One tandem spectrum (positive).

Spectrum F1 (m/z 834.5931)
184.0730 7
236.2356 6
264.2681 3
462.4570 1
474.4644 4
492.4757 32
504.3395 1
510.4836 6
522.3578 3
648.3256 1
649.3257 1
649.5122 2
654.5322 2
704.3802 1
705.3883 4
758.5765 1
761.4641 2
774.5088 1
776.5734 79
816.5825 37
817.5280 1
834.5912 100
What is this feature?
Composition C44H84NO13+; not identified further. This scan alone may not settle the call. tR 5.2 min.

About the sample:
Sample origin: Homo sapiens
Study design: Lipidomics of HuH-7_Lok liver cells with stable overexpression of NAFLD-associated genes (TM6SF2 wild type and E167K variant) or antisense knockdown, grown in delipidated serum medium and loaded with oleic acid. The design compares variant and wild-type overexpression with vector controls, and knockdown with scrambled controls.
Dose: 200 uM
Strain: HuH-7_Lok
Medium: delipidated serum DMEM
Genotype: mock
Treatment: BSA-oleic acid
Method: positive mode QTOF
Time: 24 hours
Material: cells
Project: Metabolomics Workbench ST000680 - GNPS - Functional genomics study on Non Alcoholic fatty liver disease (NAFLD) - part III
